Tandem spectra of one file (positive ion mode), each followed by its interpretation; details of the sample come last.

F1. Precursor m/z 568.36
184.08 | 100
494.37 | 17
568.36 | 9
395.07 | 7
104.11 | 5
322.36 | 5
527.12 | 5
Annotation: Likely formula C27H54NO9P ([M+H]+, ion C27H55NO9P+). Likely class: Glycerophospholipids. A better scan would help confirm this. Estimated probability 0.73. Retention 2.6 min.

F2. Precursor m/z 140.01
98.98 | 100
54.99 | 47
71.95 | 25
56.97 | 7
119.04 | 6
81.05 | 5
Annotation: Reads as inorganic or metal-containing ion. Estimated probability 0.80. Retention 3.0 min.

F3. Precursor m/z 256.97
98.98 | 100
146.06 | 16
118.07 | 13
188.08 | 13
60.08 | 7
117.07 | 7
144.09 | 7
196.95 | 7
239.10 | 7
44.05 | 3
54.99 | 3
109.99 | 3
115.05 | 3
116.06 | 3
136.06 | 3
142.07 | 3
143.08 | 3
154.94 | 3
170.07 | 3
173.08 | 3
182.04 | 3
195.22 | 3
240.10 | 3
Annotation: Reads as inorganic or metal-containing ion. A better scan would help confirm this. Estimated probability 0.78. Retention 3.0 min.

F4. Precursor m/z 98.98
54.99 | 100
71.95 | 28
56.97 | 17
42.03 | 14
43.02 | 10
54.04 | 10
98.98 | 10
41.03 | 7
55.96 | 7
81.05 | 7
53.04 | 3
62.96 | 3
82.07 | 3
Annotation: Reads as inorganic or metal-containing ion. Estimated probability 0.80. Retention 3.0 min.

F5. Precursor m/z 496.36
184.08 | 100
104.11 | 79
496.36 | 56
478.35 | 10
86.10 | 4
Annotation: Tentative composition C28H50NO6+. The call may need more than this one scan. Estimated probability 0.67. Retention 2.9 min.

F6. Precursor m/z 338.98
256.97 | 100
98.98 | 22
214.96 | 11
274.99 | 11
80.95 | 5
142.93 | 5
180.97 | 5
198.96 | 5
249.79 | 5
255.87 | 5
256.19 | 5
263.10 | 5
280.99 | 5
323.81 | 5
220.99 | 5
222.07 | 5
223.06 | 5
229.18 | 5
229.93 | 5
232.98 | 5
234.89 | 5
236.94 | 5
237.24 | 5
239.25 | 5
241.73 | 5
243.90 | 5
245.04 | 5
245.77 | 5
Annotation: Reads as inorganic or metal-containing ion. A better scan would help confirm this. Estimated probability 0.78. Retention 3.0 min.

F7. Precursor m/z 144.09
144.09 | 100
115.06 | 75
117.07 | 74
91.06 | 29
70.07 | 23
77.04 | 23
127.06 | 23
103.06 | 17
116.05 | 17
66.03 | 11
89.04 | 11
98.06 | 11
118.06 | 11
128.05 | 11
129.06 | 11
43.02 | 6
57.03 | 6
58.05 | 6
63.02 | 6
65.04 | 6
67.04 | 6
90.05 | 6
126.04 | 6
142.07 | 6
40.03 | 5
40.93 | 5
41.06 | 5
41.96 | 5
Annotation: Tentative composition C7H14NS+. Estimated probability 0.66. Retention 2.9 min.

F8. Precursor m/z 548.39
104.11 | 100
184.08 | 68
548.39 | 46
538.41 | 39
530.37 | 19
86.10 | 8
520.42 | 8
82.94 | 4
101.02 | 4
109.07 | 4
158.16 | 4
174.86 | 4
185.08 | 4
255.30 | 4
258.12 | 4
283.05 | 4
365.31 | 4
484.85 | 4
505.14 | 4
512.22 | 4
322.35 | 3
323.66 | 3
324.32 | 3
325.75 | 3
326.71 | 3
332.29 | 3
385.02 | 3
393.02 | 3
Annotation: Tentative composition C32H54NO6+. The call may need more than this one scan. Retention 2.8 min.

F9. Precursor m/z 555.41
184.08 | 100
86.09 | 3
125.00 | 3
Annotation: Tentative composition C27H60N2O7P+. Estimated probability 0.53. Retention 2.8 min.

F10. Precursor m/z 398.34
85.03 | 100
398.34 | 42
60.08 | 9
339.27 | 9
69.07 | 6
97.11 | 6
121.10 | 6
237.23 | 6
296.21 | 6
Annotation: Tentative composition C27H44NO+. The call may need more than this one scan. Retention 2.4 min.

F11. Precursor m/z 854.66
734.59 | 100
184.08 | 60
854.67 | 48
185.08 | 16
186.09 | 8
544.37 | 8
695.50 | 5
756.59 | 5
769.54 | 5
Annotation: Tentative composition C49H93NO8P+. Retention 2.2 min.

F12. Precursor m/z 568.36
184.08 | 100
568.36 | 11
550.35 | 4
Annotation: Likely formula C27H54NO9P ([M+H]+, ion C27H55NO9P+). A better scan would help confirm this. Estimated probability 0.77. Retention 2.6 min.

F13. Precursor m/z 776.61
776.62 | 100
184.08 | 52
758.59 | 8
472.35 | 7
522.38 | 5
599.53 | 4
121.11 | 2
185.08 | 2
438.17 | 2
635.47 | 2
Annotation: Tentative composition C43H87NO8P+. A better scan would help confirm this. Retention 2.3 min.

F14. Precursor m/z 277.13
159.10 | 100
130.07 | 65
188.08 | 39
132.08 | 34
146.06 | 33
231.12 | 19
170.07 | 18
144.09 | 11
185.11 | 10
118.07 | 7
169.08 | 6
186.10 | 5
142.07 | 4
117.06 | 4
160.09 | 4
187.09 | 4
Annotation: Tentative composition C13H17N4O3+. A better scan would help confirm this. Retention 2.8 min.

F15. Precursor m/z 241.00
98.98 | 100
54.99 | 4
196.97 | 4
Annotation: Reads as inorganic or metal-containing ion. Estimated probability 0.80. Retention 3.0 min.

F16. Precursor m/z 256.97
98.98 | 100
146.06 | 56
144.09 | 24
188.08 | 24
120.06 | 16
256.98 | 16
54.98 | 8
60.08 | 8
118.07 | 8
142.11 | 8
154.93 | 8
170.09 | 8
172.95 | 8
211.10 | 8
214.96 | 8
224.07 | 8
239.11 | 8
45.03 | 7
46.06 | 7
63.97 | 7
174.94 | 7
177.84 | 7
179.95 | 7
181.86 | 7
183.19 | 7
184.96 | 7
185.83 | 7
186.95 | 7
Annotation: Reads as inorganic or metal-containing ion. A better scan would help confirm this. Estimated probability 0.78. Retention 3.0 min.

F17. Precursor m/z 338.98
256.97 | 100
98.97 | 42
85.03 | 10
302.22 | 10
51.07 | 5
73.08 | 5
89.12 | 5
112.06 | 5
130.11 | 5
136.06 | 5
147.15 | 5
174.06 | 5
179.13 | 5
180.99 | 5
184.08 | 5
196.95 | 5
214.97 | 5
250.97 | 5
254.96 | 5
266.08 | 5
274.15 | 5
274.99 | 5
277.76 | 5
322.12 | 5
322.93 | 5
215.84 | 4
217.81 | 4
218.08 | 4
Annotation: Reads as inorganic or metal-containing ion. A better scan would help confirm this. Estimated probability 0.77. Retention 3.0 min.

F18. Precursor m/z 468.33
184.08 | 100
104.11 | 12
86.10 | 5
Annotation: Tentative composition C26H46NO6+. The call may need more than this one scan. Retention 2.9 min.

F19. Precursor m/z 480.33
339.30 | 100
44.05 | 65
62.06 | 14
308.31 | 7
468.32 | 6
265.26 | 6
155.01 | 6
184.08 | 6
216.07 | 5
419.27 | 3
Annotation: Tentative composition C27H46NO6+. The call may need more than this one scan. Estimated probability 0.63. Retention 3.0 min.
Chance of each structure: C[N+](C)(C)CC(CC(=O)[O-])OC(=O)CCCCCCCCCCCCCc1cc(O)cc(O)c1 as [M+H]+ (in silico): 8%; CCCCCC(O)C=CC1=C(CCCCCCC(=O)OC(CC(=O)O)C[N+](C)(C)C)C(=O)CC1 as [M+H]+: 3%; other: 89%

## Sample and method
Organism: Homo sapiens
Acquired on: ABI Sciex 6600 TripleTOF
Sample: material: breast cancer cells; genotype: wild type; strain: MCF-7; chromatography: Reversed phase; ACQUITY UPLC BEH Amide (100 x 2.1mm,1.7um)
Title: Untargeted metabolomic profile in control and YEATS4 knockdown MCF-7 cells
